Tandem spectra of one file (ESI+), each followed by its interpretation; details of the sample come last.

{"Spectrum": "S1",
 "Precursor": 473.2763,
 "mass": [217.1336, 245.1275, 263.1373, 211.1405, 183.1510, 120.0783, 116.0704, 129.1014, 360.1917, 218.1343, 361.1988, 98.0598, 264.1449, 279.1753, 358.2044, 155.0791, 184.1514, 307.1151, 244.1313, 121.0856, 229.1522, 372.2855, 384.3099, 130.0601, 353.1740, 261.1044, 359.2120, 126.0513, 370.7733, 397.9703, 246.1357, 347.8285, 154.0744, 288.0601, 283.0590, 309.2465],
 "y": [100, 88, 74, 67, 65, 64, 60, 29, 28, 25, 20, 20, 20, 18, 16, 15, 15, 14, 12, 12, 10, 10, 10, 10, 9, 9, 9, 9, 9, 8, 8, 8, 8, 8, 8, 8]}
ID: Likely formula C25H36N4O5 ([M+H]+, ion C25H37N4O5+). Observed at 333 s.
Candidates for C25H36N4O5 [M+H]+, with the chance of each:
8% CC(C)CC(N)C(=O)N1CCCC1C(=O)NC(Cc1ccccc1)C(=O)N1CCCC1C(=O)O (in silico)
3% CCC(C)C(N)C(=O)N1CCCC1C(=O)NC(Cc1ccccc1)C(=O)N1CCCC1C(=O)O (in silico)
89% none of these
Peaks:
98.0598 C5H8NO+
116.0704 C5H10NO2+
121.0856 C5H13O3+
129.1014 C6H13N2O+
130.0601 C4H8N3O2+
183.1510 C10H19N2O+
211.1405 C6H19N4O4+
217.1336 C13H17N2O+
229.1522 C11H21N2O3+
245.1275 C14H17N2O2+
246.1357 C11H20NO5+
279.1753 C20H23O+
288.0601 C13H10N3O5+
353.1740 C22H25O4+

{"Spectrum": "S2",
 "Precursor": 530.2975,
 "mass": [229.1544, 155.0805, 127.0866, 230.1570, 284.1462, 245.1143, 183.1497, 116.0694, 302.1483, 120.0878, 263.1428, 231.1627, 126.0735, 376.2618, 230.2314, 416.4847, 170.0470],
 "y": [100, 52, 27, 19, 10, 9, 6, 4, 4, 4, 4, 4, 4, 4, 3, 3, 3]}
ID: [M+H]+ of C27H39N5O6; a weak lead is CCC(C)C(NC(=O)C1CCCN1C(=O)C(Cc1ccccc1)NC(=O)C1CCCN1C(=O)CN)C(=O)O or something close to it. Class: Polypeptides. Observed at 342 s.
Candidates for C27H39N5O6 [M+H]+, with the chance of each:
20% CCC(C)C(NC(=O)C1CCCN1C(=O)C(Cc1ccccc1)NC(=O)C1CCCN1C(=O)CN)C(=O)O
13% CC(C)CC(NC(=O)C1CCCN1C(=O)C(Cc1ccccc1)NC(=O)C1CCCN1C(=O)CN)C(=O)O
67% none of these
Peaks:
127.0866 C6H11N2O+
155.0805 C7H11N2O2+
183.1497 C10H19N2O+
229.1544 C11H21N2O3+
245.1143 C10H17N2O5+

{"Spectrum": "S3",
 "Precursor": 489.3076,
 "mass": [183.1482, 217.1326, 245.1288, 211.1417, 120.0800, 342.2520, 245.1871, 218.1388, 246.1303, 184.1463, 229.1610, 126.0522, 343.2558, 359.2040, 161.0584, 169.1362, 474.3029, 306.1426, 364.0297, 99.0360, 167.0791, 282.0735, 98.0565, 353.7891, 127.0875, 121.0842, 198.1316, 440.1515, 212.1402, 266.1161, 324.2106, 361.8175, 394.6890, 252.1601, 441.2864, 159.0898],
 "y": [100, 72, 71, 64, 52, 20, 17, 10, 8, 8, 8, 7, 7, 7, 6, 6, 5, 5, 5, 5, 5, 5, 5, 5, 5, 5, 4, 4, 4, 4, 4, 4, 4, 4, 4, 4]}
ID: Likely formula C26H40N4O5 ([M+H]+, ion C26H41N4O5+). Observed at 365 s.
Candidates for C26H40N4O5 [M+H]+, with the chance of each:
5% CCC(C)C(NC(=O)C(CC(C)C)NC(=O)C1CCCN1C(=O)C(N)Cc1ccccc1)C(=O)O (in silico)
4% CC(C)CC(NC(=O)C(CC(C)C)NC(=O)C1CCCN1C(=O)C(N)Cc1ccccc1)C(=O)O (in silico)
3% CC(C)CC(N)C(=O)N1CCCC1C(=O)NC(Cc1ccccc1)C(=O)NC(CC(C)C)C(=O)O (in silico)
88% none of these
Peaks:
120.0800 C8H10N+
127.0875 C6H11N2O+
183.1482 C10H19N2O+
212.1402 C10H18N3O2+
217.1326 C13H17N2O+
229.1610 C16H21O+
245.1288 C14H17N2O2+
252.1601 C14H22NO3+
306.1426 C15H20N3O4+
324.2106 C20H26N3O+
342.2520 C21H32N3O+
441.2864 C25H37N4O3+ (loss of CH4O2)

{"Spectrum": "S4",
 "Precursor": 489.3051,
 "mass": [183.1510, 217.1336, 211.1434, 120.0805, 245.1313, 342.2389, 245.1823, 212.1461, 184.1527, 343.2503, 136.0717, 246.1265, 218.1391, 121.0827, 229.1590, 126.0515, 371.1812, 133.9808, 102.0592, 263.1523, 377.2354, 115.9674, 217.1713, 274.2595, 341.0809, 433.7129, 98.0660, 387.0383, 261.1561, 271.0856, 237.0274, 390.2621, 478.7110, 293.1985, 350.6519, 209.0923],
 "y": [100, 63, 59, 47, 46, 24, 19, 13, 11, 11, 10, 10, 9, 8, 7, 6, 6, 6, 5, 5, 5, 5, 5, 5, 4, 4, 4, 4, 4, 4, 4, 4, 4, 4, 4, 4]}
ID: Best ion formula, uncertain: C26H41N4O5+. A better scan would help confirm this. Observed at 367 s.
Peaks:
120.0805 C8H10N+
136.0717 C3H10N3O3+
183.1510 C10H19N2O+
211.1434 C11H19N2O2+
217.1336 C13H17N2O+
217.1713 C14H21N2+
229.1590 C16H21O+
261.1561 C10H21N4O4+
343.2503 C20H31N4O+
371.1812 C22H27O5+
390.2621 C23H36NO4+ (loss of C3H5N3O)

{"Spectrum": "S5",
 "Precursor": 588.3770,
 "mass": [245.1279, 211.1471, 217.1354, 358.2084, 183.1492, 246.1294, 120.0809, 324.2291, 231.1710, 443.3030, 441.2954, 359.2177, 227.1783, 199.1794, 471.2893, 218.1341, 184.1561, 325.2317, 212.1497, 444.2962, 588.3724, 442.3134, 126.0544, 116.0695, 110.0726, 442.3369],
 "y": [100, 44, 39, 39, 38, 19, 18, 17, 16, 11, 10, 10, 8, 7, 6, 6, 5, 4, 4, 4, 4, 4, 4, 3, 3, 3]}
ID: [M+H]+ of C31H49N5O6; a weak lead is CCC(C)C(NC(=O)C1CCCN1C(=O)C(N)Cc1ccccc1)C(=O)NC(CC(C)C)C(=O)NC(C(=O)O)C(C)C or something close to it. Class: Polypeptides. Observed at 383 s.
Candidates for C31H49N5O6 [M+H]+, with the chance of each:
15% CCC(C)C(NC(=O)C(NC(=O)C1CCCN1C(=O)C(N)Cc1ccccc1)C(C)CC)C(=O)NC(C(=O)O)C(C)C
4% CCC(C)C(NC(=O)C1CCCN1C(=O)C(N)Cc1ccccc1)C(=O)NC(CC(C)C)C(=O)NC(C(=O)O)C(C)C
81% none of these
Peaks:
120.0809 C8H10N+
183.1492 C10H19N2O+
184.1561 C8H18N5+
199.1794 C11H23N2O+
211.1471 C16H19+
217.1354 C13H17N2O+
227.1783 C17H23+
231.1710 C11H23N2O3+
245.1279 C14H17N2O2+
471.2893 C27H39N2O5+
588.3724 C31H50N5O6+ precursor

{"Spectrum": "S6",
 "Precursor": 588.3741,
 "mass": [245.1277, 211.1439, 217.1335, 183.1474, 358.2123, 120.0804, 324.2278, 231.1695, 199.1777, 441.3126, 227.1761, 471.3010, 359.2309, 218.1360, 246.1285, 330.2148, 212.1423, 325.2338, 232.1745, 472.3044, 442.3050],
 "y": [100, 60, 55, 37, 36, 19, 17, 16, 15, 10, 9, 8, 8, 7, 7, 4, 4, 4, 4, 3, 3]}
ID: [M+H]+ of C31H49N5O6; a weak lead is CCC(C)C(NC(=O)C1CCCN1C(=O)C(N)Cc1ccccc1)C(=O)NC(CC(C)C)C(=O)NC(C(=O)O)C(C)C or something close to it. Class: Polypeptides. Observed at 384 s.
Candidates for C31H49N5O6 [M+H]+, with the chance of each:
15% CCC(C)C(NC(=O)C(NC(=O)C1CCCN1C(=O)C(N)Cc1ccccc1)C(C)CC)C(=O)NC(C(=O)O)C(C)C
4% CCC(C)C(NC(=O)C1CCCN1C(=O)C(N)Cc1ccccc1)C(=O)NC(CC(C)C)C(=O)NC(C(=O)O)C(C)C
81% none of these
Peaks:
120.0804 C8H10N+
211.1439 C11H19N2O2+
212.1423 C15H18N+
217.1335 C13H17N2O+
227.1761 C12H23N2O2+
231.1695 C11H23N2O3+
245.1277 C14H17N2O2+
471.3010 C26H39N4O4+

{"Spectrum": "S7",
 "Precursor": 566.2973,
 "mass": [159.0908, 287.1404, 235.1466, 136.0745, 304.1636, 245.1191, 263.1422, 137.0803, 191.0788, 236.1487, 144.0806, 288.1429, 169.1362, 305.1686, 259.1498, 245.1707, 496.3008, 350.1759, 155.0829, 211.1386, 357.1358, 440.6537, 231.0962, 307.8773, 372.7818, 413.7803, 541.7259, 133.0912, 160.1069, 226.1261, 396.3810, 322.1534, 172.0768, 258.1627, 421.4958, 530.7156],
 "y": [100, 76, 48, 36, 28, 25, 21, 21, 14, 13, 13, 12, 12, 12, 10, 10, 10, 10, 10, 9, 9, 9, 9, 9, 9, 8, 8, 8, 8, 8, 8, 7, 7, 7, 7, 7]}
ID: Likely formula C30H39N5O6 ([M+H]+, ion C30H40N5O6+). Class: Polypeptides. A better scan would help confirm this. Observed at 391 s.
Candidates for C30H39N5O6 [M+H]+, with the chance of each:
17% CC(C)C(N)C(=O)NC(Cc1ccc(O)cc1)C(=O)NC(Cc1c[nH]c2ccccc12)C(=O)NC(C(=O)O)C(C)C (in silico)
83% none of these
Peaks:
137.0803 C5H13O4+
144.0806 C10H10N+
155.0829 C7H11N2O2+
159.0908 C10H11N2+
160.1069 C6H14N3O2+
172.0768 C11H10NO+
211.1386 C6H19N4O4+
226.1261 C8H20NO6+
231.0962 C9H15N2O5+
245.1191 C15H17O3+
258.1627 C15H20N3O+
259.1498 C20H19+
350.1759 C22H24NO3+
357.1358 C20H21O6+

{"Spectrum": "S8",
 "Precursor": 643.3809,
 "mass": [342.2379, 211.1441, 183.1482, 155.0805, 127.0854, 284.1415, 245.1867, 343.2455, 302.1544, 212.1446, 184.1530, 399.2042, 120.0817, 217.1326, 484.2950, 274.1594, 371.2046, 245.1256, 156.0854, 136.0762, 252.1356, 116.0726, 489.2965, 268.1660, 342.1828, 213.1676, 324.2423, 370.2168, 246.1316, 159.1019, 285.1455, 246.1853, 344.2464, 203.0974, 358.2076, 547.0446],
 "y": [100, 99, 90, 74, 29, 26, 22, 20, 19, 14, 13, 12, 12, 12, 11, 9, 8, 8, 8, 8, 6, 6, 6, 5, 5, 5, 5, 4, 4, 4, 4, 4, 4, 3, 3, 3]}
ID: [M+H]+ of C33H50N6O7; a weak lead is CCC(C)C(NC(=O)C1CCCN1C(=O)C(Cc1ccccc1)NC(=O)C1CCCN1C(=O)CN)C(=O)NC(CC(C)C)C(=O)O or something close to it. Class: Polypeptides. Observed at 392 s.
Candidates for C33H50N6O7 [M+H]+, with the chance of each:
9% CCC(C)C(NC(=O)C(NC(=O)C1CCCN1C(=O)C(Cc1ccccc1)NC(=O)C1CCCN1C(=O)CN)C(C)CC)C(=O)O
3% CCC(C)C(NC(=O)C1CCCN1C(=O)C(Cc1ccccc1)NC(=O)C1CCCN1C(=O)CN)C(=O)NC(CC(C)C)C(=O)O
88% none of these
Peaks:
120.0817 C8H10N+
136.0762 C8H10NO+
155.0805 C7H11N2O2+
183.1482 C10H19N2O+
211.1441 C11H19N2O2+
217.1326 C13H17N2O+
245.1256 C9H17N4O4+
245.1867 C12H25N2O3+
268.1660 C13H22N3O3+
274.1594 C20H20N+
302.1544 C21H20NO+
399.2042 C21H27N4O4+

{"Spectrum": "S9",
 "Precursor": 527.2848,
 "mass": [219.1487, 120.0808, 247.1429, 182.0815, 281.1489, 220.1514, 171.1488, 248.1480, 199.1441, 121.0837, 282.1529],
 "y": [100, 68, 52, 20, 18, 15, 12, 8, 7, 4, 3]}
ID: [M+H]+ of C28H38N4O6; a weak lead is Bilaid B, CC(C)C(NC(=O)C(N)Cc1ccccc1)C(=O)NC(C(=O)NC(Cc1ccc(O)cc1)C(=O)O)C(C)C or something close to it. Class: Carboxylic acids and derivatives. Observed at 392 s.
Candidates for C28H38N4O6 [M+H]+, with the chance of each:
63% Bilaid B, CC(C)C(NC(=O)C(N)Cc1ccccc1)C(=O)NC(C(=O)NC(Cc1ccc(O)cc1)C(=O)O)C(C)C
37% none of these
Peaks:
120.0808 C8H10N+
171.1488 C9H19N2O+
182.0815 C9H12NO3+
199.1441 C10H19N2O2+
219.1487 C13H19N2O+

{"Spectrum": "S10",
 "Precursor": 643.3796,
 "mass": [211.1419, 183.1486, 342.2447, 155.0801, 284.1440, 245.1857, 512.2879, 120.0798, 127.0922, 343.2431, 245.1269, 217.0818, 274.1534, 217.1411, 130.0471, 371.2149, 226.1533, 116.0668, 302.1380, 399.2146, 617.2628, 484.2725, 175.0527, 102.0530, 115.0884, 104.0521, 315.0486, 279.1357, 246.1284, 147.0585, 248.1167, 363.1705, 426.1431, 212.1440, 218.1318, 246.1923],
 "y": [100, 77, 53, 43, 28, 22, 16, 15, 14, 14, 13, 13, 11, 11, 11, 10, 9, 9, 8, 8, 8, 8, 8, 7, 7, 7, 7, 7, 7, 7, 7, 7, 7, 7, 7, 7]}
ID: Likely formula C33H50N6O7 ([M+H]+, ion C33H51N6O7+). Class: Polypeptides. A better scan would help confirm this. Observed at 393 s.
Peaks:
115.0884 C5H11N2O+
120.0798 C8H10N+
183.1486 C10H19N2O+
245.1857 C12H25N2O3+
246.1284 C18H16N+
246.1923 C10H24N5O2+
342.2447 C22H32NO2+

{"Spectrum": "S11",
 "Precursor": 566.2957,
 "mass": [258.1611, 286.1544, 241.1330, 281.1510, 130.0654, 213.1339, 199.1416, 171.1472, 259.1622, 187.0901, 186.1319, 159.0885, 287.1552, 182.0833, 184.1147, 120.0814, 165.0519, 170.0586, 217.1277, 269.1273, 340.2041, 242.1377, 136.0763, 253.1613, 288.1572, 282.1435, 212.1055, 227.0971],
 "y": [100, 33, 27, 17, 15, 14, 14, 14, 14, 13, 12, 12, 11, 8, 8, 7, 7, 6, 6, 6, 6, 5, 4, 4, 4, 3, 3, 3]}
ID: [M+H]+ of C30H39N5O6; a weak lead is Psegynamide C, CC(C)C(NC(=O)C(N)Cc1c[nH]c2ccccc12)C(=O)NC(C(=O)NC(Cc1ccc(O)cc1)C(=O)O)C(C)C or something close to it. Class: Polypeptides. Observed at 399 s.
Candidates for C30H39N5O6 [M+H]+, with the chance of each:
35% Psegynamide C, CC(C)C(NC(=O)C(N)Cc1c[nH]c2ccccc12)C(=O)NC(C(=O)NC(Cc1ccc(O)cc1)C(=O)O)C(C)C
65% none of these
Peaks:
120.0814 C8H10N+
130.0654 C9H8N+
136.0763 C8H10NO+
159.0885 C5H11N4O2+
165.0519 C4H9N2O5+
213.1339 C9H17N4O2+
217.1277 C8H17N4O3+
241.1330 C15H17N2O+
258.1611 C15H20N3O+

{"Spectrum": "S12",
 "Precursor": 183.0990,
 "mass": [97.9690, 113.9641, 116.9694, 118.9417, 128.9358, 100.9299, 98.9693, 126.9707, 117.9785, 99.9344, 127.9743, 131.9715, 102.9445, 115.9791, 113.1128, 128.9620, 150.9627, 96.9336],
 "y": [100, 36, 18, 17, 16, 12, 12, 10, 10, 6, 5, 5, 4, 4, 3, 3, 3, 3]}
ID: Likely inorganic or metal-containing ion. Observed at 401 s.

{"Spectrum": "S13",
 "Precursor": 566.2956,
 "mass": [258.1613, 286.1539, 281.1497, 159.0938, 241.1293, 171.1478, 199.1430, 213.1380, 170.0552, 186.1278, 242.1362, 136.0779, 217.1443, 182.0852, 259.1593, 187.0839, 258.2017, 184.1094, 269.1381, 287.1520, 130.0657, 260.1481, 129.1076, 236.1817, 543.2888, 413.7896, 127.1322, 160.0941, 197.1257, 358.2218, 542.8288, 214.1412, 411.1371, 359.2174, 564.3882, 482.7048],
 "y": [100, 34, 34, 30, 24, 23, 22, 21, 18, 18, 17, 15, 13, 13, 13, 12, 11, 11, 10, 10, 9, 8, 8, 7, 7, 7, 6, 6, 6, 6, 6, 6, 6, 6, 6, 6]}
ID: [M+H]+ of C30H39N5O6; a weak lead is Psegynamide C, CC(C)C(NC(=O)C(N)Cc1c[nH]c2ccccc12)C(=O)NC(C(=O)NC(Cc1ccc(O)cc1)C(=O)O)C(C)C or something close to it. Class: Polypeptides. A better scan would help confirm this. Observed at 401 s.
Candidates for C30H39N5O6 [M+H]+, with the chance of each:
31% Psegynamide C, CC(C)C(NC(=O)C(N)Cc1c[nH]c2ccccc12)C(=O)NC(C(=O)NC(Cc1ccc(O)cc1)C(=O)O)C(C)C
69% none of these
Peaks:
130.0657 C9H8N+
170.0552 C6H8N3O3+
186.1278 C13H16N+
197.1257 C5H17N4O4+
199.1430 C10H19N2O2+
213.1380 C14H17N2+
241.1293 C10H17N4O3+
258.1613 C15H20N3O+
281.1497 C14H21N2O4+
359.2174 C17H31N2O6+

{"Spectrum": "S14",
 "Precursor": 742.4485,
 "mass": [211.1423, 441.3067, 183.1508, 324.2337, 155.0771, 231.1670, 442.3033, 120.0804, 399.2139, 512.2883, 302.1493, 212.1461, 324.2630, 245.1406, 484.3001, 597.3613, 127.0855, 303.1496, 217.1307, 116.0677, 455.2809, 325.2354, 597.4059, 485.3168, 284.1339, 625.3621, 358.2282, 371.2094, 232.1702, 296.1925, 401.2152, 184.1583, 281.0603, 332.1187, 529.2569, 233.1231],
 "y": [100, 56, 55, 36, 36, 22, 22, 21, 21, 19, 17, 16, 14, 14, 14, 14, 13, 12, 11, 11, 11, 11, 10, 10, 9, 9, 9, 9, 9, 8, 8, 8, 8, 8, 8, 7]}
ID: [M+H]+ of C38H59N7O8; a weak lead is CCC(C)C(NC(=O)C1CCCN1C(=O)C(Cc1ccccc1)NC(=O)C1CCCN1C(=O)CN)C(=O)NC(CC(C)C)C(=O)NC(C(=O)O)C(C)C or something close to it. A better scan would help confirm this. Observed at 409 s.
Candidates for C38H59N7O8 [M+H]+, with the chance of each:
21% CCC(C)C(NC(=O)C(NC(=O)C1CCCN1C(=O)C(Cc1ccccc1)NC(=O)C1CCCN1C(=O)CN)C(C)CC)C(=O)NC(C(=O)O)C(C)C
18% CCC(C)C(NC(=O)C1CCCN1C(=O)C(Cc1ccccc1)NC(=O)C1CCCN1C(=O)CN)C(=O)NC(CC(C)C)C(=O)NC(C(=O)O)C(C)C
61% none of these
Peaks:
120.0804 C8H10N+
127.0855 C6H11N2O+
183.1508 C10H19N2O+
217.1307 C8H17N4O3+
233.1231 C8H17N4O4+
296.1925 C10H26N5O5+
529.2569 C28H37N2O8+
625.3621 C34H49N4O7+

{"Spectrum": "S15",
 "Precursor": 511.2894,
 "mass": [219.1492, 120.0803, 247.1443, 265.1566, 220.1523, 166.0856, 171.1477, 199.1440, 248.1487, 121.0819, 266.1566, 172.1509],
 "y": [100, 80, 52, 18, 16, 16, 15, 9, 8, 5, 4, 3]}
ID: [M+H]+ of C28H38N4O5; a weak lead is Bilaid A, CC(C)C(NC(=O)C(N)Cc1ccccc1)C(=O)NC(C(=O)NC(Cc1ccccc1)C(=O)O)C(C)C or something close to it. Observed at 460 s.
Candidates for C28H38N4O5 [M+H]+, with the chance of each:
70% Bilaid A, CC(C)C(NC(=O)C(N)Cc1ccccc1)C(=O)NC(C(=O)NC(Cc1ccccc1)C(=O)O)C(C)C
30% none of these
Peaks:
120.0803 C8H10N+
166.0856 C9H12NO2+
171.1477 C9H19N2O+
199.1440 C10H19N2O2+
219.1492 C13H19N2O+
247.1443 C14H19N2O2+
266.1566 C18H20NO+

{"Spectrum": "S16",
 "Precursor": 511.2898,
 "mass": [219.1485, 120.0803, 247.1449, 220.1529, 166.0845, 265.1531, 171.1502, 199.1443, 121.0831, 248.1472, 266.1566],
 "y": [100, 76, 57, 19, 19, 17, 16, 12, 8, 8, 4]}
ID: [M+H]+ of C28H38N4O5; a weak lead is Bilaid A, CC(C)C(NC(=O)C(N)Cc1ccccc1)C(=O)NC(C(=O)NC(Cc1ccccc1)C(=O)O)C(C)C or something close to it. Observed at 461 s.
Candidates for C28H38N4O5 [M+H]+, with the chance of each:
70% Bilaid A, CC(C)C(NC(=O)C(N)Cc1ccccc1)C(=O)NC(C(=O)NC(Cc1ccccc1)C(=O)O)C(C)C
30% none of these
Peaks:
120.0803 C8H10N+
171.1502 C9H19N2O+
199.1443 C10H19N2O2+
219.1485 C13H19N2O+
247.1449 C14H19N2O2+

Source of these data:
Source: Penicillium solitum
Acquired on: compact
Preparation in this study: Cultures grown on Cheese Curd Agar, extracted with acetonitrile, analysed by LC-MS/MS on a Bruker compact instrument.
Study design: Wild type and laeA regulator mutant Penicillium solitum were grown on cheese curd agar and extracted with acetonitrile. The design compares the secondary metabolite profiles of the mutant with wild type, with an uninoculated agar control.
Run details: medium: Cheese Curd Agar; genotype: wild type; extract: acetonitrile; method: LC-MS/MS, Bruker compact
Project: 20200304 WT laeA P.solitum extracts
MassIVE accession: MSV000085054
